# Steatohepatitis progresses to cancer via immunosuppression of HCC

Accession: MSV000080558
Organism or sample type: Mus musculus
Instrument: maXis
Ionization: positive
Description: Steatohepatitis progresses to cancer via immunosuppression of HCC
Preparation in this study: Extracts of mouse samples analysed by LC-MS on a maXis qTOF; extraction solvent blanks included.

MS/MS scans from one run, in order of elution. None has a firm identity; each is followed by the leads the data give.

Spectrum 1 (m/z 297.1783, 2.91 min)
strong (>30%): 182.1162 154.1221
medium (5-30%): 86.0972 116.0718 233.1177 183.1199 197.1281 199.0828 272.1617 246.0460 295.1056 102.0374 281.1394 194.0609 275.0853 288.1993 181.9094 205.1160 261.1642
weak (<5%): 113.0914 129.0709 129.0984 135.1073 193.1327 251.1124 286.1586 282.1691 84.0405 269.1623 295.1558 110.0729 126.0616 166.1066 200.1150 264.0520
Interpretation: Likely formula C15H24N2O4 ([M+H]+, ion C15H25N2O4+). A better scan would help confirm this. Estimated probability 0.72.
Peak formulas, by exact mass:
- 233.1177: C14H17O3+ (loss of CH8N2O)
- 205.1160: C8H17N2O4+ (loss of C7H8)
- 197.1281: C10H17N2O2+
- 193.1327: C11H17N2O+
- 182.1162: C10H16NO2+
- 166.1066: C6H16NO4+
- 154.1221: C9H16NO+
- 86.0972: C5H12N+

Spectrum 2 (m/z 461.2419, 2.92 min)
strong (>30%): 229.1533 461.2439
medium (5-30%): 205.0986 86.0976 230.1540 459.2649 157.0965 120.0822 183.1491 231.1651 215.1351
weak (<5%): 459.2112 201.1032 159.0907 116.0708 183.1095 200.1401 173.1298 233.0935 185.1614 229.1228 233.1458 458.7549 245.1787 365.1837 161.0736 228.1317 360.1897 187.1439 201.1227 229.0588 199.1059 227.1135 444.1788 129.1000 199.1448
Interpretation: Likely formula C20H36N4O6S ([M+H]+, ion C20H37N4O6S+). Estimated probability 0.90.
Candidates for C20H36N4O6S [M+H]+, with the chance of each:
- 0.08 CCC(C)C(NC(=O)C1CCCN1C(=O)C(CCSC)NC(=O)C(N)C(C)O)C(=O)O (in silico)
- 0.03 CSCCC(NC(=O)C(N)C(C)O)C(=O)N1CCCC1C(=O)NC(CC(C)C)C(=O)O (in silico)
- 0.89 something else
Peak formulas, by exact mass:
- 461.2439: C20H37N4O6S+ precursor
- 229.1533: C11H21N2O3+
- 201.1032: C9H17N2OS+
- 183.1491: C10H19N2O+
- 159.0907: C10H11N2+
- 157.0965: C7H13N2O2+
- 120.0822: C5H14NS+
- 116.0708: C5H10NO2+

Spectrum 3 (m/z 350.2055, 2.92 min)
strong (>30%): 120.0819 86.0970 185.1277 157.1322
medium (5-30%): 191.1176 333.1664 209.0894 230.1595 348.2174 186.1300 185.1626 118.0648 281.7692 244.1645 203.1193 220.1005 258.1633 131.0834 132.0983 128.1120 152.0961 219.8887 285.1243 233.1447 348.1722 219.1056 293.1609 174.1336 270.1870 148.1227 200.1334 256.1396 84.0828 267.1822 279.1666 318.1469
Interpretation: Likely formula C18H27N3O4 ([M+H]+, ion C18H28N3O4+).

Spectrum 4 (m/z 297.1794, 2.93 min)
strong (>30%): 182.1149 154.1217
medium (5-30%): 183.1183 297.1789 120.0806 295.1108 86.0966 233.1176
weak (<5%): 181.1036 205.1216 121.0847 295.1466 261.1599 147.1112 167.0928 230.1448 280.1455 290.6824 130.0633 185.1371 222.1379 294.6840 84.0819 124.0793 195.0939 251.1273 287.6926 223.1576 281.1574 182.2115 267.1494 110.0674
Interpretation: Tentative composition C15H25N2O4+. A better scan would help confirm this. Some main peaks are unassigned, so the spectrum may be mixed.

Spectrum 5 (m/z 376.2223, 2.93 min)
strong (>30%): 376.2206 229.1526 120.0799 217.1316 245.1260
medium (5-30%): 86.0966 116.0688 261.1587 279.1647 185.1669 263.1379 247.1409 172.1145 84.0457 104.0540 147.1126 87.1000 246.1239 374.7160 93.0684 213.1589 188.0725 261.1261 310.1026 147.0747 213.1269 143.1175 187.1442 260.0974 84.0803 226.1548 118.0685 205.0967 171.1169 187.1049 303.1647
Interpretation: Likely formula C20H29N3O4 ([M+H]+, ion C20H30N3O4+). A better scan would help confirm this. Estimated probability 0.72.
Candidates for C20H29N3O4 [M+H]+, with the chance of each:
- 0.10 Phe-Pro-Ile, CCC(C)C(NC(=O)C1CCCN1C(=O)C(N)Cc1ccccc1)C(=O)O
- 0.05 Leu-Pro-Phe, CC(C)CC(N)C(=O)N1CCCC1C(=O)NC(Cc1ccccc1)C(=O)O
- 0.04 Ile-Phe-Pro, CCC(C)C(N)C(=O)NC(Cc1ccccc1)C(=O)N1CCCC1C(=O)O
- 0.04 Leu-Phe-Pro, CC(C)CC(N)C(=O)NC(Cc1ccccc1)C(=O)N1CCCC1C(=O)O
- 0.77 something else
Peak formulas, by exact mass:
- 376.2206: C20H30N3O4+ precursor
- 263.1379: C14H19N2O3+
- 261.1587: C15H21N2O2+
- 261.1261: C19H17O+
- 247.1409: C14H19N2O2+
- 245.1260: C14H17N2O2+
- 229.1526: C11H21N2O3+
- 226.1548: C11H20N3O2+
- 217.1316: C13H17N2O+
- 213.1589: C11H21N2O2+
- 213.1269: C15H17O+
- 205.0967: C11H13N2O2+
- 187.1442: C9H19N2O2+
- 171.1169: C13H15+
- 147.1126: C6H15N2O2+
- 147.0747: C5H11N2O3+
- 143.1175: C7H15N2O+
- 120.0799: C8H10N+
- 116.0688: C5H10NO2+
- 93.0684: C7H9+
- 86.0966: C5H12N+
- 84.0803: C5H10N+

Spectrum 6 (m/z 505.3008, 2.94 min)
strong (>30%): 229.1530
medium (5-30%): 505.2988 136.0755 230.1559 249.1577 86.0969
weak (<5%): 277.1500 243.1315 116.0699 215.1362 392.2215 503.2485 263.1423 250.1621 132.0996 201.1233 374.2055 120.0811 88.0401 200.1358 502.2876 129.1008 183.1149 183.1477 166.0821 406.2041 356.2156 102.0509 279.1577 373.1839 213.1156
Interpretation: [M+H]+ of C26H40N4O6; a weak lead is CCC(C)C(NC(=O)C1CCCN1C(=O)C(NC(=O)C(N)Cc1ccc(O)cc1)C(C)CC)C(=O)O or something close to it. Estimated probability 0.53.
Candidates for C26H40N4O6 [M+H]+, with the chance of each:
- 0.38 CCC(C)C(NC(=O)C1CCCN1C(=O)C(NC(=O)C(N)Cc1ccc(O)cc1)C(C)CC)C(=O)O
- 0.03 CCC(C)C(NC(=O)C1CCCN1C(=O)C(CC(C)C)NC(=O)C(N)Cc1ccc(O)cc1)C(=O)O (in silico)
- 0.03 CCC(C)C(NC(=O)C(N)Cc1ccc(O)cc1)C(=O)N1CCCC1C(=O)NC(CC(C)C)C(=O)O (in silico)
- 0.56 something else
Peak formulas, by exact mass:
- 505.2988: C26H41N4O6+ precursor
- 249.1577: C14H21N2O2+
- 229.1530: C11H21N2O3+
- 136.0755: C8H10NO+
- 86.0969: C5H12N+

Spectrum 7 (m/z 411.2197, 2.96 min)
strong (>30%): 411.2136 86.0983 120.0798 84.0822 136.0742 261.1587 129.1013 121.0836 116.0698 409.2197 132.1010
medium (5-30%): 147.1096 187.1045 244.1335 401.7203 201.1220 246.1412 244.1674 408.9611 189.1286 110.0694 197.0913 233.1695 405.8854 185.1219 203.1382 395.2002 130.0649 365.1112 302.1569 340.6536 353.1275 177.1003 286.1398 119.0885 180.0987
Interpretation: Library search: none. Formula: undetermined. Low-mass fragments fit 130.0649 C9H8N+, 116.0698 C5H10NO2+.

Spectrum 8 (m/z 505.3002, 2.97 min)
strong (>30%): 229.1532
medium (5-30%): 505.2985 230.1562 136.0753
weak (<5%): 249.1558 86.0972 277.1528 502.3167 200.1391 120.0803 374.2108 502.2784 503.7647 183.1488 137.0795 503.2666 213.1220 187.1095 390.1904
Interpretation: [M+H]+ of C26H40N4O6; a weak lead is CCC(C)C(NC(=O)C1CCCN1C(=O)C(NC(=O)C(N)Cc1ccc(O)cc1)C(C)CC)C(=O)O or something close to it. Likely class: Polypeptides. Estimated probability 0.53.
Candidates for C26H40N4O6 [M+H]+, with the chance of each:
- 0.38 CCC(C)C(NC(=O)C1CCCN1C(=O)C(NC(=O)C(N)Cc1ccc(O)cc1)C(C)CC)C(=O)O
- 0.03 CCC(C)C(NC(=O)C1CCCN1C(=O)C(CC(C)C)NC(=O)C(N)Cc1ccc(O)cc1)C(=O)O (in silico)
- 0.03 CCC(C)C(NC(=O)C(N)Cc1ccc(O)cc1)C(=O)N1CCCC1C(=O)NC(CC(C)C)C(=O)O (in silico)
- 0.56 something else
Peak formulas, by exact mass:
- 505.2985: C26H41N4O6+ precursor
- 229.1532: C11H21N2O3+
- 136.0753: C8H10NO+
- 86.0972: C5H12N+

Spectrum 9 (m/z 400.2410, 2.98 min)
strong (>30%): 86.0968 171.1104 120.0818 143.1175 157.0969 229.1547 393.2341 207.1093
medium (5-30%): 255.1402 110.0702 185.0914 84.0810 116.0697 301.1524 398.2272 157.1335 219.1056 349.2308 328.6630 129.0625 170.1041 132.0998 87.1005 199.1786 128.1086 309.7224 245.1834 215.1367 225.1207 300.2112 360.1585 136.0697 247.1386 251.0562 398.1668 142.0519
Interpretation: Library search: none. Formula: undetermined. Low-mass fragments fit 116.0697 C5H10NO2+, 86.0968 C5H12N+, 84.0810 C5H10N+.

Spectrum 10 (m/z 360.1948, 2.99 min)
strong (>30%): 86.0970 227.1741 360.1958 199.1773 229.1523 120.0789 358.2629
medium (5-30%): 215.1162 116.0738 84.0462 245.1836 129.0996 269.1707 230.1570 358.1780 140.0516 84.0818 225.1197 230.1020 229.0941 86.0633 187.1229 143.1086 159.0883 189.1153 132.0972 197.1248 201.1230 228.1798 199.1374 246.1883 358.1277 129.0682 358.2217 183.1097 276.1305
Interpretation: Likely formula C16H29N3O4S ([M+H]+, ion C16H30N3O4S+). A better scan would help confirm this. Estimated probability 0.88.
Peak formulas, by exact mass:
- 360.1958: C16H30N3O4S+ precursor
- 246.1883: C13H28NOS+
- 245.1836: C12H25N2O3+
- 229.1523: C11H21N2O3+
- 227.1741: C12H23N2O2+
- 215.1162: C13H15N2O+
- 201.1230: C9H17N2O3+
- 187.1229: C12H15N2+
- 140.0516: C7H10NS+
- 129.0682: C10H9+
- 120.0789: C8H10N+
- 86.0970: C5H12N+

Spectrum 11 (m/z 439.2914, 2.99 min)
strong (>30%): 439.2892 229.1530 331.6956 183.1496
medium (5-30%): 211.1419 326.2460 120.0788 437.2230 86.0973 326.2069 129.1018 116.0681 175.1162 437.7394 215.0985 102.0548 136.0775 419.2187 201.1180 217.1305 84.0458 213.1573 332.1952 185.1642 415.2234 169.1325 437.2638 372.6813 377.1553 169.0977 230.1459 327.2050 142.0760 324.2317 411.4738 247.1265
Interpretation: Likely formula C22H38N4O5 ([M+H]+, ion C22H39N4O5+). Likely class: Polypeptides. A better scan would help confirm this. Estimated probability 0.91.
Candidates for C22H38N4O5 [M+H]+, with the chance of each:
- 0.06 CCC(C)C(N)C(=O)N1CCCC1C(=O)NC(CC(C)C)C(=O)N1CCCC1C(=O)O (in silico)
- 0.06 CC(C)CC(N)C(=O)N1CCCC1C(=O)NC(CC(C)C)C(=O)N1CCCC1C(=O)O (in silico)
- 0.04 CCC(C)C(NC(=O)C1CCCN1C(=O)C(N)CC(C)C)C(=O)N1CCCC1C(=O)O (in silico)
- 0.84 something else
Peak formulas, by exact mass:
- 439.2892: C22H39N4O5+ precursor
- 327.2050: C20H27N2O2+
- 326.2069: C16H28N3O4+
- 247.1265: C10H19N2O5+
- 229.1530: C11H21N2O3+
- 213.1573: C11H21N2O2+
- 211.1419: C11H19N2O2+
- 185.1642: C10H21N2O+
- 183.1496: C10H19N2O+
- 169.1325: C9H17N2O+
- 169.0977: C8H13N2O2+
- 129.1018: C6H13N2O+
- 120.0788: C8H10N+
- 102.0548: C4H8NO2+
- 86.0973: C5H12N+

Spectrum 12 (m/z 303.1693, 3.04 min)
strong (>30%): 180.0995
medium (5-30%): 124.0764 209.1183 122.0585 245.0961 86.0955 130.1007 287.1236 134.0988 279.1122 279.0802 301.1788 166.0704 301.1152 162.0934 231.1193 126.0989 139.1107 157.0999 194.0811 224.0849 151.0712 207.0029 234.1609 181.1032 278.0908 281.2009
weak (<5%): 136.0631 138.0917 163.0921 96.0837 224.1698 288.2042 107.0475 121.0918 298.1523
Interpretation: Likely formula C17H22N2O3 ([M+H]+, ion C17H23N2O3+). Estimated probability 0.82.
Peak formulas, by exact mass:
- 194.0811: C10H12NO3+
- 180.0995: C10H14NO2+
- 157.0999: C12H13+
- 139.1107: C9H15O+
- 138.0917: C8H12NO+
- 124.0764: C7H10NO+
- 122.0585: C7H8NO+
- 107.0475: C7H7O+
- 86.0955: C5H12N+

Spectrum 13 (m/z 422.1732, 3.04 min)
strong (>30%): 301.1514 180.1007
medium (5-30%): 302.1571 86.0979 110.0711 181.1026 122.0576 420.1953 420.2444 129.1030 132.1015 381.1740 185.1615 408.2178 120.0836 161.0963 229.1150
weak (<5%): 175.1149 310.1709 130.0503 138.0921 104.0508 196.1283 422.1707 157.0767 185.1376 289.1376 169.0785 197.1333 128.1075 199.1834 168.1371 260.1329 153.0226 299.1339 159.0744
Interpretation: Tentative composition C20H28N3O5S+. Estimated probability 0.62.
Peak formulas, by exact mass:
- 422.1707: C20H28N3O5S+ precursor
- 301.1514: C17H21N2O3+
- 180.1007: C10H14NO2+
- 175.1149: C9H19OS+
- 161.0963: C11H13O+
- 132.1015: C6H14NO2+
- 130.0503: C5H8NO3+
- 120.0836: C5H14NS+
- 110.0711: C5H8N3+

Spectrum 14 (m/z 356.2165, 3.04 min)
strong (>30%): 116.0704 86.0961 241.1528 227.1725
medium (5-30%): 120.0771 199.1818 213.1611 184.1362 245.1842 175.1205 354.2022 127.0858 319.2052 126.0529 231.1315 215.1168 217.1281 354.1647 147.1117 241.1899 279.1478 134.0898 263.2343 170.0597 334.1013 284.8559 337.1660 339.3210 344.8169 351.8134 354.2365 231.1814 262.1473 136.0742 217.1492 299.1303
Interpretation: Tentative composition C17H30N3O5+. A better scan would help confirm this. Estimated probability 0.78.
Peak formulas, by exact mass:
- 245.1842: C12H25N2O3+
- 241.1899: C13H25N2O2+
- 241.1528: C12H21N2O3+
- 231.1315: C10H19N2O4+
- 227.1725: C12H23N2O2+
- 213.1611: C16H21+
- 170.0597: C11H8NO+
- 147.1117: C6H15N2O2+
- 136.0742: C8H10NO+
- 127.0858: C6H11N2O+
- 120.0771: C3H10N3O2+
- 116.0704: C5H10NO2+
- 86.0961: C5H12N+

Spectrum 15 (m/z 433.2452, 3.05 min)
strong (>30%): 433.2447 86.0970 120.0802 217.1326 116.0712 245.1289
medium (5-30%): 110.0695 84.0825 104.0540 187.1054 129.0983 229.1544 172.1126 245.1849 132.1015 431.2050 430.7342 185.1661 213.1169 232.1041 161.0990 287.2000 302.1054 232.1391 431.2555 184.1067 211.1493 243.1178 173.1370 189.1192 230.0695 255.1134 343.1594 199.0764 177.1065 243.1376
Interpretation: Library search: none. Formula: undetermined. Low-mass fragments fit 120.0802 C8H10N+, 116.0712 C5H10NO2+, 86.0970 C5H12N+.

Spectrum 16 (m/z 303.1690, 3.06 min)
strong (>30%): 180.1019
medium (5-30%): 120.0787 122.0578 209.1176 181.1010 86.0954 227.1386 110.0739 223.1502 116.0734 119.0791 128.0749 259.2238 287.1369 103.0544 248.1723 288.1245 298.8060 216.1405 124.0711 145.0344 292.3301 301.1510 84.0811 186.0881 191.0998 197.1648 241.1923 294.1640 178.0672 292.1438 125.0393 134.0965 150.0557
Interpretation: Likely formula C17H22N2O3 ([M+H]+, ion C17H23N2O3+). Estimated probability 0.72.
Peak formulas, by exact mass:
- 287.1369: C16H19N2O3+ (loss of CH4)
- 227.1386: C11H19N2O3+ (loss of C6H4)
- 209.1176: C12H17O3+ (loss of C5H6N2)
- 181.1010: C14H13+
- 180.1019: C10H14NO2+
- 134.0965: C9H12N+
- 103.0544: C8H7+
- 86.0954: C5H12N+
- 84.0811: C5H10N+
